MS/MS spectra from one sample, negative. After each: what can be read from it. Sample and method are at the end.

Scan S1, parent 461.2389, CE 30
59.0138 | 100 C2H3O2-
68.1845 | 17
72.9017 | 16
92.5967 | 15
113.0607 | 21 C6H9O2-
126.4911 | 17
150.6611 | 14
209.4007 | 16
Call: The ion is C22H37O10-. A better scan would help confirm this. The spectrum may be mixed. Retention 17.7 min.

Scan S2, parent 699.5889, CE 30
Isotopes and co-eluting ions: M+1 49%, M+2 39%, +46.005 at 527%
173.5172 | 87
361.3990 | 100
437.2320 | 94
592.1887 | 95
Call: Likely inorganic or metal-containing ion. A better scan would help confirm this. Retention 17.7 min.

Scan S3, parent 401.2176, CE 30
51.5146 | 17
59.0139 | 100 C2H3O2-
129.2122 | 16
243.6395 | 17
396.4191 | 16
Call: The ion is C20H33O8-. A better scan would help confirm this. The spectrum may be mixed. Retention 17.7 min.

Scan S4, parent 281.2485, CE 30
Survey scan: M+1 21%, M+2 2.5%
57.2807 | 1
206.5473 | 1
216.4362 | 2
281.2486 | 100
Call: Tentative composition C18H33O2-. A better scan would help confirm this. Retention 17.7 min.

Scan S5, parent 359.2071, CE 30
59.0137 | 100 C2H3O2-
77.6541 | 12
78.3655 | 13
83.7387 | 12
87.0090 | 14 C3H3O3-
112.9855 | 15
Call: The ion is C18H31O7-. The spectrum may be mixed. Retention 17.7 min.

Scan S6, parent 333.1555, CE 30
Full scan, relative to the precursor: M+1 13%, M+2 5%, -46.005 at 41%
57.0346 | 38 C3H5O-
59.0139 | 100 C2H3O2-
71.1008 | 25
78.8960 | 26
87.0086 | 40 C3H3O3-
113.0615 | 28 C6H9O2-
202.0601 | 29
211.8118 | 41
305.0591 | 27
333.1521 | 37 C15H25O8- (precursor)
Call: Tentative composition C15H25O8-. A better scan would help confirm this. Retention 17.7 min.

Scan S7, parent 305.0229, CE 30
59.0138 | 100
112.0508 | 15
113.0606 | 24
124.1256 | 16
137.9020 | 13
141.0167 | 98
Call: Probably not a sample metabolite as such: salt cluster ion, C8H12O8Na3-. The spectrum may be mixed. Retention 17.7 min.

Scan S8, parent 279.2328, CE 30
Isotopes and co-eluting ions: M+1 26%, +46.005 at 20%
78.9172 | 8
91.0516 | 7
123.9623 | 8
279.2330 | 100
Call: The ion is C18H31O2-. Possibly formed in the source. Retention 17.7 min.

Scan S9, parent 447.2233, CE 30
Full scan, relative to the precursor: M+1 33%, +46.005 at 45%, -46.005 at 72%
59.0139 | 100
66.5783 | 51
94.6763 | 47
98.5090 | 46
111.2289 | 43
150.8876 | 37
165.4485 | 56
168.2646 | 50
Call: The ion is C21H35O10-. A better scan would help confirm this. Much of the strong signal is not assigned to this ion. Retention 17.7 min.

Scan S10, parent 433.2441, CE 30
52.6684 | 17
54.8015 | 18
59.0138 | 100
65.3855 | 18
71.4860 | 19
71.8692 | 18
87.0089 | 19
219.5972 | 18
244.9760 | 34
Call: Tentative composition C21H37O9-. This ion alone may not settle the call. Much of the strong signal is not assigned to this ion. The spectrum may be mixed. Retention 17.7 min.

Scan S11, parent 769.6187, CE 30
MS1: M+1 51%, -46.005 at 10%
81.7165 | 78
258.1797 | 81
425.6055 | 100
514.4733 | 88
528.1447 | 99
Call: Tentative composition C45H85O9-. This ion alone may not settle the call. Much of the strong signal is not assigned to this ion. Retention 17.7 min.

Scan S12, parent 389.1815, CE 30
59.0138 | 100 C2H3O2-
69.5188 | 2
87.0091 | 5 C3H3O3-
88.4952 | 2
147.6992 | 2
217.3681 | 3
273.2576 | 2
Call: Tentative composition C18H29O9-. The spectrum may be mixed. Retention 17.7 min.

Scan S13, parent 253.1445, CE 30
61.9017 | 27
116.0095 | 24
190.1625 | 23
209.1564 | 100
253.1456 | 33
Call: The ion is C14H21O4-. A better scan would help confirm this. The spectrum may be mixed. Retention 17.7 min.

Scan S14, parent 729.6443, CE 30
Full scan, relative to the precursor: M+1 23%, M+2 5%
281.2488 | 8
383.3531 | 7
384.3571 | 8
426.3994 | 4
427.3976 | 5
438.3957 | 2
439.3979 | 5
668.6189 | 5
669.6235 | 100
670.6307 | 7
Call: The ion is C43H86NO7-. What was isolated is the M+1 isotope of that ion. Retention 17.7 min.

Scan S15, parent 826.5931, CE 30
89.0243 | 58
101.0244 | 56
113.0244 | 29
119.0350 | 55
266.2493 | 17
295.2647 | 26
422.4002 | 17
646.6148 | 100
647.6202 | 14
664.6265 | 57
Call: Unassigned. The spectrum may be mixed. Retention 17.7 min.

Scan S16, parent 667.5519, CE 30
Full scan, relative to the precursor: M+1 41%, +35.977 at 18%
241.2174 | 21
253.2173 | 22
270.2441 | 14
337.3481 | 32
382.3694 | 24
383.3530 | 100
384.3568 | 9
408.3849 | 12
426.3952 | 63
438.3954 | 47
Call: Ranked ion formulas (unconfirmed): C41H71N4O3- (75% of fragment height). Retention 17.7 min.

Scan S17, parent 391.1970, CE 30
59.0138 | 100 C2H3O2-
87.0084 | 27 C3H3O3-
113.0613 | 13 C6H9O2-
331.5253 | 15
Call: Tentative composition C18H31O9-. The spectrum may be mixed. Retention 17.7 min.

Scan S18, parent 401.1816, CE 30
58.0229 | 22
59.0138 | 100 C2H3O2-
60.2130 | 18
63.7139 | 18
150.3871 | 22
184.8827 | 18
Call: Tentative composition C19H29O9-. A better scan would help confirm this. The spectrum may be mixed. Retention 17.7 min.

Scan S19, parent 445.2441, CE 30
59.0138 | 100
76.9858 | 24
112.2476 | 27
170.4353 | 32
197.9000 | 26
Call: Tentative composition C22H37O9-. A better scan would help confirm this. Much of the strong signal is not assigned to this ion. The spectrum may be mixed. Retention 17.7 min.

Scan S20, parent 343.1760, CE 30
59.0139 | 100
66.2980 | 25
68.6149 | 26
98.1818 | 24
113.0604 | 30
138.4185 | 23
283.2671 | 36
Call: Tentative composition C17H27O7-. Much of the strong signal is not assigned to this ion. The spectrum may be mixed. Retention 17.7 min.

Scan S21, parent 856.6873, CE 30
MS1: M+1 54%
101.0246 | 32 C4H5O3-
113.0247 | 24 C5H5O3-
119.0357 | 22 C4H7O4-
143.0715 | 22 C7H11O3-
284.0077 | 14
392.1244 | 16
563.6426 | 15
634.6169 | 100
796.6688 | 57 C47H90NO8- (loss of C2H4O2)
Call: C49H94NO10-; most likely C47H91NO8 as [M+CH3COO]-. No structure assigned. Retention 17.7 min.

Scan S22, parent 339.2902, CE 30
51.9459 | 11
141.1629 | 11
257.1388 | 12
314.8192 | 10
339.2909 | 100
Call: Tentative composition C21H39O3-. The spectrum may be mixed. Retention 17.7 min.

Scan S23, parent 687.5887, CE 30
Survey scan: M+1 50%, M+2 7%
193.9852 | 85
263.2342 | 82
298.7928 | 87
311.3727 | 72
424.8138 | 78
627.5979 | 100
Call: Likely inorganic or metal-containing ion. Retention 17.7 min.

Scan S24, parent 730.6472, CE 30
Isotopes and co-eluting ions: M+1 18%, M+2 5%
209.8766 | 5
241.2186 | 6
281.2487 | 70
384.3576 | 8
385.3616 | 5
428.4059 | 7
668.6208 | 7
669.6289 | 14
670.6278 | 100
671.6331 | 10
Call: Tentative composition C43H86NO7-. What was isolated is the M+2 isotope of that ion. Retention 17.7 min.

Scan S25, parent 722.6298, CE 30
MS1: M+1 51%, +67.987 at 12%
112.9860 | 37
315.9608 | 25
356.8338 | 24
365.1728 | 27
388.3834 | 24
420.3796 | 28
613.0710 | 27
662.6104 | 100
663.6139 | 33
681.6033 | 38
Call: Tentatively the lipid Cer 42:2;O3 (C42H81NO4, [M+CH3COO]-). Retention 17.7 min.

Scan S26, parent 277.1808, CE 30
59.0138 | 61 C2H3O2-
131.9175 | 26
133.3073 | 25
277.1821 | 100 C17H25O3- (precursor)
Call: The ion is C17H25O3-. A better scan would help confirm this. The spectrum may be mixed. Retention 17.7 min.

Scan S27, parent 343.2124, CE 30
59.0139 | 100 C2H3O2-
87.0095 | 26 C3H3O3-
120.8668 | 29
Call: Tentative composition C18H31O6-. The spectrum may be mixed. Retention 17.6 min.

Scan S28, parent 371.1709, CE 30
59.0139 | 100 C2H3O2-
75.1989 | 20
83.2213 | 16
96.5916 | 19
246.5915 | 16
Call: The ion is C18H27O8-. A better scan would help confirm this. The spectrum may be mixed. Retention 17.7 min.

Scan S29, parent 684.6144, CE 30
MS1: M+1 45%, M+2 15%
254.2502 | 3
286.2743 | 6 C17H36NO2-
309.3170 | 3
380.3535 | 5 C24H46NO2-
606.5829 | 4
624.5931 | 100 C39H78NO4- (loss of C2H4O2)
625.5977 | 16
Call: Tentatively the lipid Cer 39:0;O3 (C39H79NO4, [M+CH3COO]-). Retention 17.7 min.

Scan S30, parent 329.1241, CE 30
59.0138 | 100 C2H3O2-
87.0090 | 39 C3H3O3-
143.0714 | 26 C7H11O3-
Call: The ion is C15H21O8-. A better scan would help confirm this. The spectrum may be mixed. Retention 17.6 min.

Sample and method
Species: Caenorhabditis elegans
Mass spectrometer: Thermo Orbitrap ID-X Tribrid
Study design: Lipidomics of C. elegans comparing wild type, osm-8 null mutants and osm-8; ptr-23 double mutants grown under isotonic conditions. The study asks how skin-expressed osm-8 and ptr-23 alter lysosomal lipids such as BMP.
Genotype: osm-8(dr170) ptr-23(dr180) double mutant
Time: day 1 adult
Material: whole worms (day 1 adults)
Method: negative mode lipidomics, C18
Medium: NGM plates with OP50, 51 mM NaCl
Dataset: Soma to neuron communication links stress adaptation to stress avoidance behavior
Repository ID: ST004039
